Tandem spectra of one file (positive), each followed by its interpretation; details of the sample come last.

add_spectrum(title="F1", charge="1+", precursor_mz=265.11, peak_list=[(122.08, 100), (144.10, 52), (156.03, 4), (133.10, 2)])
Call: Ion formula C12H17N4OS+; adduct and structure open. A better scan would help confirm this. Observed at 5.6 min. CE 35.

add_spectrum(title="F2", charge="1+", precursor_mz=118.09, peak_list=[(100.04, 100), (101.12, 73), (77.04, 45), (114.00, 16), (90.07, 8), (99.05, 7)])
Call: Ion formula probably C5H12NO2+. Observed at 7.1 min. CE 35.

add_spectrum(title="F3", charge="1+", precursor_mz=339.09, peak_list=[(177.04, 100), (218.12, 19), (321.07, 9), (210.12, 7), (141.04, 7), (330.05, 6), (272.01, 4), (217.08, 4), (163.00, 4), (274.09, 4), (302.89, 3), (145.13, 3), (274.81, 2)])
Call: Ion formula probably C12H19O11+. A better scan would help confirm this. Observed at 7.0 min. CE 35.

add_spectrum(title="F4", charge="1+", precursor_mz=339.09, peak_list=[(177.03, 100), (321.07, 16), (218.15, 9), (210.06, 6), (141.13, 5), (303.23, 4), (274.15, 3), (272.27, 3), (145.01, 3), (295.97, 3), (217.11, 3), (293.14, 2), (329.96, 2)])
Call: Ion formula probably C12H19O11+. A better scan would help confirm this. Observed at 7.1 min. CE 35.

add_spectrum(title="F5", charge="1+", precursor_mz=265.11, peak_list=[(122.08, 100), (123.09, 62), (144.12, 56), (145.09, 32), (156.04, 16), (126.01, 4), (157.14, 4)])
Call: Ion formula C12H17N4OS+; adduct and structure open. A better scan would help confirm this. Observed at 5.6 min. CE 35.

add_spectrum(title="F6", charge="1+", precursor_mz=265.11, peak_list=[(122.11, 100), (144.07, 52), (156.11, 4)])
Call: Likely Thiamine, Cc1ncc(C[n+]2csc(CCO)c2C)c(N)n1 (C12H17N4OS, [M]+). Class: Diazines. A better scan would help confirm this. Confidence 0.82. Observed at 5.7 min. CE 35.
Structure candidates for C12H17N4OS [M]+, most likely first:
- Thiamine, Cc1ncc(C[n+]2csc(CCO)c2C)c(N)n1 (0.82)
- none of these (0.18)

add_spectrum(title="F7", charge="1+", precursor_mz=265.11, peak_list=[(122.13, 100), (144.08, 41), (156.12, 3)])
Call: Ion formula C12H17N4OS+; adduct and structure open. A better scan would help confirm this. Observed at 5.6 min. CE 35.

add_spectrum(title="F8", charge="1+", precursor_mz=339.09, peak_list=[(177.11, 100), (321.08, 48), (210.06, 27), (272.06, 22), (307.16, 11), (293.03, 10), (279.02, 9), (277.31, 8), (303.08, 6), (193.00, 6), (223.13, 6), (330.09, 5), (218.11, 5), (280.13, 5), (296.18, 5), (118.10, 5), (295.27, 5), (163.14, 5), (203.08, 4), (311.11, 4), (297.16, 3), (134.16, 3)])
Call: Ion formula probably C12H19O11+. A better scan would help confirm this. Observed at 7.2 min. CE 35.

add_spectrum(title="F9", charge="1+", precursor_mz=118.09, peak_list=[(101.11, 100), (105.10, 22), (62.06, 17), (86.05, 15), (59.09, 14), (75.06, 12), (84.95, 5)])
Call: Ion formula probably C5H12NO2+. Observed at 7.2 min. CE 35.

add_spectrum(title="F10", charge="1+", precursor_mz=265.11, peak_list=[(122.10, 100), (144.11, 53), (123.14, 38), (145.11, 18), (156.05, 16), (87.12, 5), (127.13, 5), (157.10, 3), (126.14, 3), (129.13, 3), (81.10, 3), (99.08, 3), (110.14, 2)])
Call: Ion formula C12H17N4OS+; adduct and structure open. A better scan would help confirm this. Observed at 5.6 min. CE 35.

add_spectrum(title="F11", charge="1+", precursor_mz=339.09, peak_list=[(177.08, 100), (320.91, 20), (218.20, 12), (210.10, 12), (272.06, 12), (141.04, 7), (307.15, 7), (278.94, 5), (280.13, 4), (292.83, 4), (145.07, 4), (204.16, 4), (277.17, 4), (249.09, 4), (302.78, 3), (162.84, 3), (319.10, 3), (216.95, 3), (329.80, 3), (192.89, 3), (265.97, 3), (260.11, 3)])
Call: Tentatively ascorbyl glucoside, O=C1OC(C(O)CO)C(O)=C1OC1OC(CO)C(O)C(O)C1O or a related isomer (C12H18O11, [M+H]+). A better scan would help confirm this. Confidence 0.58. Observed at 7.1 min. CE 35.
Structure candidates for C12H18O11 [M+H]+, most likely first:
- ascorbyl glucoside, O=C1OC(C(O)CO)C(O)=C1OC1OC(CO)C(O)C(O)C1O (0.58)
- none of these (0.42)

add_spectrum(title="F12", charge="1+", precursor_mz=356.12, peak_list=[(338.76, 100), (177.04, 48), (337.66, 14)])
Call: Ion formula probably C12H22NO11+. This ion alone may not settle the call. Observed at 7.1 min. CE 35.

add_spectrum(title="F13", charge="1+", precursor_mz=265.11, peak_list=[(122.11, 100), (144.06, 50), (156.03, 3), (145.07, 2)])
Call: Ion formula C12H17N4OS+; adduct and structure open. A better scan would help confirm this. Observed at 5.5 min. CE 35.

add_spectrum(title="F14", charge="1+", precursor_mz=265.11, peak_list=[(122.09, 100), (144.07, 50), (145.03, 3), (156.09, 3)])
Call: Ion formula C12H17N4OS+; adduct and structure open. A better scan would help confirm this. Observed at 5.5 min. CE 35.

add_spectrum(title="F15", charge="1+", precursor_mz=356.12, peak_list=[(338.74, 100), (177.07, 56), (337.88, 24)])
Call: Ion formula probably C12H22NO11+. This ion alone may not settle the call. Observed at 7.1 min. CE 35.

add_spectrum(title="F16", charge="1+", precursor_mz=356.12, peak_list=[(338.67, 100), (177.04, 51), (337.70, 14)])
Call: Ion formula probably C12H22NO11+. This ion alone may not settle the call. Observed at 7.0 min. CE 35.

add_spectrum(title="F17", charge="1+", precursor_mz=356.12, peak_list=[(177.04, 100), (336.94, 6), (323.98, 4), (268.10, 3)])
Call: Ion formula probably C12H22NO11+. Confidence 0.65. Observed at 7.1 min. CE 35.

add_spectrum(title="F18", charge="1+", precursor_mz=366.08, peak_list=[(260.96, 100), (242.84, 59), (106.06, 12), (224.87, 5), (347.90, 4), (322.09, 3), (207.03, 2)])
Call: Reads as inorganic or metal-containing ion. Confidence 0.65. Observed at 5.6 min. CE 35.

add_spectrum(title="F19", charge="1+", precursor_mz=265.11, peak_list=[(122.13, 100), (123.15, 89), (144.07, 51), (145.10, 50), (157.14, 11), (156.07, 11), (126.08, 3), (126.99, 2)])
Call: Ion formula C12H17N4OS+; adduct and structure open. A better scan would help confirm this. Observed at 5.5 min. CE 35.

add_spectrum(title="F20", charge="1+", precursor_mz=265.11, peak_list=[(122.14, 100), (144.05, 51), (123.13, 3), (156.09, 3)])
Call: Ion formula C12H17N4OS+; adduct and structure open. A better scan would help confirm this. Observed at 5.6 min. CE 35.

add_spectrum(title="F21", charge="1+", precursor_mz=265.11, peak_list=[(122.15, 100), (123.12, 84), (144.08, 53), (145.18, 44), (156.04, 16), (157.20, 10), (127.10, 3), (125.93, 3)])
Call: Ion formula C12H17N4OS+; adduct and structure open. A better scan would help confirm this. Observed at 5.5 min. CE 35.

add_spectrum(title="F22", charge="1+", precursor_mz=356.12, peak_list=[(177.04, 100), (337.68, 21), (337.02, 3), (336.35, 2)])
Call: Ion formula probably C12H22NO11+. This ion alone may not settle the call. Observed at 7.0 min. CE 35.

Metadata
Listed for the study as a whole: Physcomitrium patens, blank sample
MS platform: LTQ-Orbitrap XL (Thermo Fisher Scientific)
Sample metadata: treatment: 18O treatment; organism: Physcomitrium patens; strain: Gransden; tissue: gametophore
Project: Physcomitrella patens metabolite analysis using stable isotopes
